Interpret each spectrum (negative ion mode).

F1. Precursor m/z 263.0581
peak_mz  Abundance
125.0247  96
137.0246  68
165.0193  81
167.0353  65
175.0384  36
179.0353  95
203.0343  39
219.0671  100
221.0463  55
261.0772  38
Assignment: Unassigned.

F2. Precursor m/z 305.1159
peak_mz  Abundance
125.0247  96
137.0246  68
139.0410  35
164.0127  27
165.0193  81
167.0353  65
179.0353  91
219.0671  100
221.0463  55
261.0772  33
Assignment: By mass alone: 139.0410 C7H7O3-. Formula candidates: C15H17N2O5- 0.08.

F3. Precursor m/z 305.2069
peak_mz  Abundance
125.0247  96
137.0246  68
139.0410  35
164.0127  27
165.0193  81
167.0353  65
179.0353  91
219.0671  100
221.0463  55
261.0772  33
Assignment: Unknown.

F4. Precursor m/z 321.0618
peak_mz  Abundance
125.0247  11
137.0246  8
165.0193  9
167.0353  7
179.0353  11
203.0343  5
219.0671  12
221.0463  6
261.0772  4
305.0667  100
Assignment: Ion C15H13O8-, likely [M-H]- of C15H14O8; structure open.

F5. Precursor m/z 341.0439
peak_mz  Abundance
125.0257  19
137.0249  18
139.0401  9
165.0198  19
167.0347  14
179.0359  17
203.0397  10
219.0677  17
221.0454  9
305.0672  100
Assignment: [M+Cl]- of C15H14O7, probably Epigallocatechin, Oc1cc(O)c2c(c1)OC(c1cc(O)c(O)c(O)c1)C(O)C2.
Structure candidates for C15H14O7 [M+Cl]-, most likely first: Epigallocatechin, Oc1cc(O)c2c(c1)OC(c1cc(O)c(O)c(O)c1)C(O)C2: 0.77; 2-(3,4-dihydroxyphenyl)-2,4-dihydrochromene-3,3,5,7-tetrol, Oc1cc(O)c2c(c1)OC(c1ccc(O)c(O)c1)C(O)(O)C2: 0.05; 1,3-bis(2,4,6-trihydroxyphenyl)propan-2-one, O=C(Cc1c(O)cc(O)cc1O)Cc1c(O)cc(O)cc1O: 0.05; Oc1cc(O)c2c(c1)OC(c1cc(O)c(O)cc1O)C(O)C2: 0.04; other: 0.09
Annotated peaks: 137.0249: C7H5O3-; 139.0401: C7H7O3-; 165.0198: C8H5O4-; 167.0347: C8H7O4-; 179.0359: C9H7O4- (*C1Oc2cc(O)cc(O)c2CC1O); 219.0677: C12H11O4-; 221.0454: C11H9O5-; 305.0672: C15H13O7-

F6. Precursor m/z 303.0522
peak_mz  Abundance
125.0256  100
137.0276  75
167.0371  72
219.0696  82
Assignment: Tentative composition C15H11O7-. Some main peaks are unassigned, so the spectrum may be mixed.

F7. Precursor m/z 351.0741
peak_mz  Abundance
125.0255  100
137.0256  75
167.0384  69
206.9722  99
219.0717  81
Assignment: Tentative composition C16H15O9-. Some main peaks are unassigned, so the spectrum may be mixed.

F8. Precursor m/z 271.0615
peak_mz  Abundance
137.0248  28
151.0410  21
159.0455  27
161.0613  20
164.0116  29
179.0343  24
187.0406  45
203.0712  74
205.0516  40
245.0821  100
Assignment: Ion formula C15H11O5-; adduct and structure open.
Annotated peaks: 137.0248: C7H5O3-; 151.0410: C8H7O3-; 159.0455: C10H7O2-; 179.0343: C9H7O4-; 187.0406: C11H7O3-; 205.0516: C11H9O4-

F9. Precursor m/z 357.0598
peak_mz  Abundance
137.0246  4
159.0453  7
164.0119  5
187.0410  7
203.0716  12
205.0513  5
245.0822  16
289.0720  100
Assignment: Formula candidates: C18H13O8- 0.49.

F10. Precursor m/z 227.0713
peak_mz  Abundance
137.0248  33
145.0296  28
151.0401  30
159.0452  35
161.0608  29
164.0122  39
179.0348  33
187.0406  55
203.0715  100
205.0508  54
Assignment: Ion C14H11O3-, likely [M-H]- of C14H12O3; structure open.
Annotated peaks: 137.0248: C7H5O3-; 145.0296: C9H5O2-; 151.0401: C8H7O3-; 159.0452: C10H7O2-; 161.0608: C10H9O2-; 187.0406: C11H7O3-

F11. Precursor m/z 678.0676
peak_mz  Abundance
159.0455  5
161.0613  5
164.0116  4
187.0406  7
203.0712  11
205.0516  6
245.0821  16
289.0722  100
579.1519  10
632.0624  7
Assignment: Not annotated.

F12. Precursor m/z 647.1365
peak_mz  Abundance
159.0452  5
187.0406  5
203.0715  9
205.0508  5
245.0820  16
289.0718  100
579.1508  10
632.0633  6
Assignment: Formula candidates: C28H27N2O16- 0.46.

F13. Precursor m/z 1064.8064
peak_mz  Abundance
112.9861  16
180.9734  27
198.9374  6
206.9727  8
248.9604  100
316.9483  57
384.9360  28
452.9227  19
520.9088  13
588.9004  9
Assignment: Probably not a sample metabolite as such: salt cluster ion, C16H12O28F6Na13-.

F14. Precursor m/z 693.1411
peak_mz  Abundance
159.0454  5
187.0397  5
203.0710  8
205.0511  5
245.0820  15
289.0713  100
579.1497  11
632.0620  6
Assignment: Formula candidates: C29H29N2O18- 0.20.

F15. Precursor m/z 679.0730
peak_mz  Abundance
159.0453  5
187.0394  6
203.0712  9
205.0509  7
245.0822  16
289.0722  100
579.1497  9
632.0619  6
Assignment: Formula candidates: C21H28O23P- 0.14.

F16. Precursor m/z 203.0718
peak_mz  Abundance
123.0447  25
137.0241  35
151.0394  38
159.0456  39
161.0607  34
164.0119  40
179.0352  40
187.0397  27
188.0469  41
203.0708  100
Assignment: Ion formula C12H11O3-; adduct and structure open.
Annotated peaks: 123.0447: C7H7O2-; 137.0241: C7H5O3-; 151.0394: C8H7O3-; 159.0456: C10H7O2-; 161.0607: C10H9O2-; 187.0397: C11H7O3-; 203.0708: precursor

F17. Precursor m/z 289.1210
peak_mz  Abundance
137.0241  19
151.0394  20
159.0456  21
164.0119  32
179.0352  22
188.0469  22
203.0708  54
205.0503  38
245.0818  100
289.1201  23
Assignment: Formula candidates: C15H17N2O4- 0.12.

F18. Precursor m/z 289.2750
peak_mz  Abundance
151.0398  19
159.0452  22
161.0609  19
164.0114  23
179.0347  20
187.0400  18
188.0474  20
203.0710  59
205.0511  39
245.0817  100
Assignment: Ion formula C17H37O3-; adduct and structure open.

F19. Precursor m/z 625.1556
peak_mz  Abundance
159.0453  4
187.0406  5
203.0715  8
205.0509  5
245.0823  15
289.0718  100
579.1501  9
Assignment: Tentative composition C31H29O14-.
Annotated peaks: 159.0453: C10H7O2-; 187.0406: C11H7O3-; 203.0715: C12H11O3-; 205.0509: C11H9O4-; 245.0823: C14H13O4-; 289.0718: C15H13O6-; 579.1501: C30H27O12-

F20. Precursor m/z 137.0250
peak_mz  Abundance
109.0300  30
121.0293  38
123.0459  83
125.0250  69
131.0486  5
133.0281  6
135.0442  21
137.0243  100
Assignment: Tentative composition C7H5O3-.

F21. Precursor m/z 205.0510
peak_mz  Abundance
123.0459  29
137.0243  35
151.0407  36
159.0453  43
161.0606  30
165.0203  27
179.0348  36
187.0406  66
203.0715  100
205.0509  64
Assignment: Ion formula C11H9O4-; adduct and structure open.
Annotated peaks: 123.0459: C7H7O2-; 137.0243: C7H5O3-; 151.0407: C8H7O3-; 159.0453: C10H7O2-; 161.0606: C10H9O2-; 165.0203: C8H5O4-; 179.0348: C9H7O4-; 187.0406: C11H7O3-; 205.0509: precursor

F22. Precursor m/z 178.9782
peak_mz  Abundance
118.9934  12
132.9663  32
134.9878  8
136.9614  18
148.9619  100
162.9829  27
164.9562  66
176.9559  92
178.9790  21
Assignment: Reads as inorganic or metal-containing ion.

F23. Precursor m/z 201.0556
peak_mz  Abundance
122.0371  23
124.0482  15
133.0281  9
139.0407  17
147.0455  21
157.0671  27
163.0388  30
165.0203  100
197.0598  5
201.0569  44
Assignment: Tentative composition C12H9O3-.

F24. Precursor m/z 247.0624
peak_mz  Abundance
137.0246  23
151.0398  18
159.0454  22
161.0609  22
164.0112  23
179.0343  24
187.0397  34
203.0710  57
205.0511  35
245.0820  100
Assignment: Mass differences fit C2H2O to 205.0511.

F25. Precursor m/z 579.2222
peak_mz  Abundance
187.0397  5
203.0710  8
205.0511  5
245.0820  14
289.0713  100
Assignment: Formula candidates: C32H35O10- 0.29.

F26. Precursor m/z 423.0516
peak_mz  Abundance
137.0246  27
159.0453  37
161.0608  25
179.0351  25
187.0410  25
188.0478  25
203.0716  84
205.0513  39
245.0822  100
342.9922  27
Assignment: Formula candidates: C17H15N2O9S- 0.41.

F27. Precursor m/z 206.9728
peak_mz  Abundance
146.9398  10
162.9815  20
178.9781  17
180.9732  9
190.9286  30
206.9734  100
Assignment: Reads as inorganic or metal-containing ion.

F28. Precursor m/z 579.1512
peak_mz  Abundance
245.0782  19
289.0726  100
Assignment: Tentative composition C30H27O12-.
Annotated peaks: 289.0726: C15H13O6-

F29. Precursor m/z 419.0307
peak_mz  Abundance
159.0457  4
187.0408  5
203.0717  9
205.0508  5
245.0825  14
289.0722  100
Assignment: Formula candidates: C16H11N4O8S- 0.38.

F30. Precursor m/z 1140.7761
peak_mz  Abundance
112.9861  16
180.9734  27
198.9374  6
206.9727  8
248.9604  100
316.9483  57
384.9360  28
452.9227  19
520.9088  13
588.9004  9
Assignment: Probably not a sample metabolite as such: salt cluster ion, C16H21O33Na14K2-.

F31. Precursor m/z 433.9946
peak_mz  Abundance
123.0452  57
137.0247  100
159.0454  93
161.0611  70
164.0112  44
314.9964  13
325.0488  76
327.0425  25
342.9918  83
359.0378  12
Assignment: Formula candidates: C18H10Cl2N3O6- 0.19.

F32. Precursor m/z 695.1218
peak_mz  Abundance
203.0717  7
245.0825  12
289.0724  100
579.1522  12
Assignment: Formula candidates: C20H33N4O19P2- 0.55.

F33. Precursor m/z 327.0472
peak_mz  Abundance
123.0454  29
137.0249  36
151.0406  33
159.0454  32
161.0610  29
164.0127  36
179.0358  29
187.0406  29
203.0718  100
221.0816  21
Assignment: By mass alone: 123.0454 C7H7O2-.

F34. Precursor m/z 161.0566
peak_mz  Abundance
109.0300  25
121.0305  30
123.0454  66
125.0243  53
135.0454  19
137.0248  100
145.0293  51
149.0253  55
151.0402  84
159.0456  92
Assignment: Unassigned.
